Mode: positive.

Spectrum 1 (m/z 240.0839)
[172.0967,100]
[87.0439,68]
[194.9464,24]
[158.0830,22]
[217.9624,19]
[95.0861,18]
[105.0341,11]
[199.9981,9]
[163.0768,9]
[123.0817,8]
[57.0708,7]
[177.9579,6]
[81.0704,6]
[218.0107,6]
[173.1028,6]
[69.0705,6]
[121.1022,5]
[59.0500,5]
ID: By mass alone: 87.0439 C4H7O2+, 81.0704 C6H9+, 69.0705 C5H9+, 59.0500 C3H7O+, 57.0708 C4H9+. Formula: undetermined. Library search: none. Retention 3.7 min.

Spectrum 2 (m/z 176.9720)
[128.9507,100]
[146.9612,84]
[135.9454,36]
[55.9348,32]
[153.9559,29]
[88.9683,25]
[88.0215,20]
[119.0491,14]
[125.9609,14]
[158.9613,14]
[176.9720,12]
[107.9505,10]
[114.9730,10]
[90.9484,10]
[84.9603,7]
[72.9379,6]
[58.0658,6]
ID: Likely inorganic or metal-containing ion. Estimated probability 0.80. Retention 3.7 min.

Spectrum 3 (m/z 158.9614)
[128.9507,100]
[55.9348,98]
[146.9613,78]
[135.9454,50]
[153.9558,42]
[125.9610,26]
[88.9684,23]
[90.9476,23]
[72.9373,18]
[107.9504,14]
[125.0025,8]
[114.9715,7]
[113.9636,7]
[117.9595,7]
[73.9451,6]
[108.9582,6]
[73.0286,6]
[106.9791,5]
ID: Likely inorganic or metal-containing ion. Estimated probability 0.80. Retention 3.8 min.

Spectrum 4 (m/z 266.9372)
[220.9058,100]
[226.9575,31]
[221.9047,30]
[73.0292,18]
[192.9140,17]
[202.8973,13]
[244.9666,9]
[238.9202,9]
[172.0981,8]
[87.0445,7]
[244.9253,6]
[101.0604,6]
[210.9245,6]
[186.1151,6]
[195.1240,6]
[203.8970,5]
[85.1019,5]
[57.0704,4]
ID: Likely inorganic or metal-containing ion. Estimated probability 0.80. Retention 3.8 min.

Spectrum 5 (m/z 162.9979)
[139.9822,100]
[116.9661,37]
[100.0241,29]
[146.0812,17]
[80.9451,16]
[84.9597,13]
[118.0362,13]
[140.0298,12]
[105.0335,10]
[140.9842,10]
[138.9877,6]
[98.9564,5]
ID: Likely inorganic or metal-containing ion. This scan alone may not settle the call. Estimated probability 0.78. Retention 3.8 min.

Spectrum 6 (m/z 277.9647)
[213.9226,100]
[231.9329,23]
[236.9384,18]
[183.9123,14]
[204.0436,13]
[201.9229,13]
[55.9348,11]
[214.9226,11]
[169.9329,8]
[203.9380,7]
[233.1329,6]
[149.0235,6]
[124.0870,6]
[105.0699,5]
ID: Likely inorganic or metal-containing ion. Estimated probability 0.80. Retention 3.8 min.

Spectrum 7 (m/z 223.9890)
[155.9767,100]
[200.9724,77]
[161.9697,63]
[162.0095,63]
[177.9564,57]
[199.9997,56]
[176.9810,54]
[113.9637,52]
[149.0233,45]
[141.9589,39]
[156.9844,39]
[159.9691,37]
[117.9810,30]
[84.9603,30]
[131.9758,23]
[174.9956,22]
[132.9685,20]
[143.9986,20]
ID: Likely inorganic or metal-containing ion. Estimated probability 0.80. Retention 3.8 min.

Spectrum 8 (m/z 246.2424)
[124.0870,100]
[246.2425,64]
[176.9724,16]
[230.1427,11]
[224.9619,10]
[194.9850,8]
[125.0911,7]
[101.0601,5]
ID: Best ion formula, uncertain: C14H32NO2+. This scan alone may not settle the call. Retention 3.8 min.

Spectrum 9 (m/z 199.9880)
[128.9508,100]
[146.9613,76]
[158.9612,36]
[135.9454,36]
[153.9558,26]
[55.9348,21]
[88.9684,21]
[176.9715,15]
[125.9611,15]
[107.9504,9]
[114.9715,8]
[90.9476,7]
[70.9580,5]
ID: Likely inorganic or metal-containing ion. Estimated probability 0.80. Retention 3.8 min.

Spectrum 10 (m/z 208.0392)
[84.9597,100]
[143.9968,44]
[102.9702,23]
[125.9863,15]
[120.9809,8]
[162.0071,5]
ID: Reads as calcium adduct ion (CaC7H10N3O2+). Estimated probability 0.80. Retention 3.9 min.

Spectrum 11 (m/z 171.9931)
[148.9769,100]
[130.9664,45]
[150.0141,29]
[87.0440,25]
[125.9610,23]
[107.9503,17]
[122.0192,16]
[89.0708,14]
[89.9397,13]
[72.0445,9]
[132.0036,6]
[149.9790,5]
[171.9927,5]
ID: Likely inorganic or metal-containing ion. This scan alone may not settle the call. Estimated probability 0.78. Retention 3.9 min.

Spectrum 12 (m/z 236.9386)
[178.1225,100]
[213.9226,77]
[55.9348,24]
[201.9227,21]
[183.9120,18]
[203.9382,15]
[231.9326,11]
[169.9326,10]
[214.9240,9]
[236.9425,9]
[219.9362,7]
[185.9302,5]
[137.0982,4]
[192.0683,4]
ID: Likely inorganic or metal-containing ion. Estimated probability 0.80. Retention 3.9 min.

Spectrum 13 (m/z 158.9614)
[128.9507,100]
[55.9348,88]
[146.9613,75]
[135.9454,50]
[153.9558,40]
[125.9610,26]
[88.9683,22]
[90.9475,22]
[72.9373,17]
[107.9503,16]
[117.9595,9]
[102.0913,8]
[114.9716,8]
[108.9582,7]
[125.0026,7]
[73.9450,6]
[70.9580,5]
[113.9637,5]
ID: Likely inorganic or metal-containing ion. Estimated probability 0.80. Retention 3.9 min.

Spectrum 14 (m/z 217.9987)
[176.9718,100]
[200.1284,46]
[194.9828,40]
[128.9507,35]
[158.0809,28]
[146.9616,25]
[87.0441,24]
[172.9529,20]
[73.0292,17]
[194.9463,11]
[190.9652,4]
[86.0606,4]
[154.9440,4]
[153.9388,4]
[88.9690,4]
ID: Likely inorganic or metal-containing ion. Estimated probability 0.80. Retention 3.9 min.

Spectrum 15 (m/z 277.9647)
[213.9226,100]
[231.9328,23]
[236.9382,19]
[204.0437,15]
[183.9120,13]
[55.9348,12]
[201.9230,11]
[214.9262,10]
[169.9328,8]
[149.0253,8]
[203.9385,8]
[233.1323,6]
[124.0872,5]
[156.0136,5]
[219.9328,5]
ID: Likely inorganic or metal-containing ion. Estimated probability 0.80. Retention 4.0 min.

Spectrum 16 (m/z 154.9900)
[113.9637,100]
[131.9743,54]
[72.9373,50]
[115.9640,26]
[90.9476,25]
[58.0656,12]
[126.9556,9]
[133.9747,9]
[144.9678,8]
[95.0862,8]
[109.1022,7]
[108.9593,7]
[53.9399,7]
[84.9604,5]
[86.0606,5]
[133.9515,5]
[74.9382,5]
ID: Likely inorganic or metal-containing ion. Estimated probability 0.80. Retention 4.0 min.

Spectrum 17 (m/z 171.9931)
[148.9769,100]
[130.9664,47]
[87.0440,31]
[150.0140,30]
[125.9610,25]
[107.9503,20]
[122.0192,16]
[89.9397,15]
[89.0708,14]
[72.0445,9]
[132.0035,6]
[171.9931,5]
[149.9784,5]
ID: Likely inorganic or metal-containing ion. This scan alone may not settle the call. Estimated probability 0.78. Retention 4.0 min.

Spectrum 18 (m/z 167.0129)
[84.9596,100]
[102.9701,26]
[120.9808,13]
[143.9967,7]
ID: Likely inorganic or metal-containing ion. Estimated probability 0.80. Retention 4.1 min.

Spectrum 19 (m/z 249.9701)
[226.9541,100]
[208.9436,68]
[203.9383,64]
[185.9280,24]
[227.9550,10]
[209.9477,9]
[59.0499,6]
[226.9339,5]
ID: Likely inorganic or metal-containing ion. Estimated probability 0.80. Retention 4.1 min.

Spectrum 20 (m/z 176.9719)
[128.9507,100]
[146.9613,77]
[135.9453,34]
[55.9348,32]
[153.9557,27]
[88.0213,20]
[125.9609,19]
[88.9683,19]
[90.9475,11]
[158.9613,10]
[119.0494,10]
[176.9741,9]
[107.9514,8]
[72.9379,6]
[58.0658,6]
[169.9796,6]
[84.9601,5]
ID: Likely inorganic or metal-containing ion. Estimated probability 0.80. Retention 4.1 min.

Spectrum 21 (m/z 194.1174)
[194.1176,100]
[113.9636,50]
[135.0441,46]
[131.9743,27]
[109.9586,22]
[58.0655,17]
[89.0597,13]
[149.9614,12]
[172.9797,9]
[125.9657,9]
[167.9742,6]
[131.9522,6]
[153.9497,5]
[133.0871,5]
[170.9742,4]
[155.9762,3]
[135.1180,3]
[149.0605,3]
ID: Best ion formula, uncertain: C11H16NO2+. Retention 4.1 min.

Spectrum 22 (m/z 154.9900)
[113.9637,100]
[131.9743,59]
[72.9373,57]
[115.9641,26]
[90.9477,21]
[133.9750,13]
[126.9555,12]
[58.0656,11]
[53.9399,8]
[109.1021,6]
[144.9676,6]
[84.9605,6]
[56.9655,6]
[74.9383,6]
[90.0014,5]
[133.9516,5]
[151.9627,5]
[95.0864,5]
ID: Likely inorganic or metal-containing ion. Estimated probability 0.80. Retention 4.2 min.

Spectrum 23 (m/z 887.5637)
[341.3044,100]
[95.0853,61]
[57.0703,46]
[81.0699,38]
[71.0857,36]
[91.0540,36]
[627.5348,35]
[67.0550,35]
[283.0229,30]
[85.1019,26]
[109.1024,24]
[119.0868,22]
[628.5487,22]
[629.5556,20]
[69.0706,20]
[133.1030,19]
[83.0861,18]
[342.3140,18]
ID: Probably PI 38:4, C47H83O13P, as [M+H]+. Estimated probability 0.85. Retention 4.2 min.
Peak formulas, by exact mass: 57.0703 = C4H9+; 67.0550 = C5H7+; 69.0706 = C5H9+; 71.0857 = C5H11+; 81.0699 = C6H9+; 83.0861 = C6H11+; 85.1019 = C6H13+; 91.0540 = C7H7+; 95.0853 = C7H11+; 341.3044 = C21H41O3+; 627.5348 = C41H71O4+

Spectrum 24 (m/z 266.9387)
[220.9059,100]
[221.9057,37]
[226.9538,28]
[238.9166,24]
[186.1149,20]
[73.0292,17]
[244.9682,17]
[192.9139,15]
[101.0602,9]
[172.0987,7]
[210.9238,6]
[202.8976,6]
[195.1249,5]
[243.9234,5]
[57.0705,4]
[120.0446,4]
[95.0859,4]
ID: Likely inorganic or metal-containing ion. Estimated probability 0.80. Retention 4.2 min.

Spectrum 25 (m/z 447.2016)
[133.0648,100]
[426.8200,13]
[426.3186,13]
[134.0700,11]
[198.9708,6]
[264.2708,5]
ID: Likely formula C24H30O8 ([M+H]+, ion C24H31O8+). This scan alone may not settle the call. Estimated probability 0.70. Retention 4.2 min.
Peak formulas, by exact mass: 133.0648 = C9H9O+

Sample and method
MS platform: Q Exactive
Run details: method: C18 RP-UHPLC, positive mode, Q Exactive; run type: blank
Study: ONR HumanStudy
MassIVE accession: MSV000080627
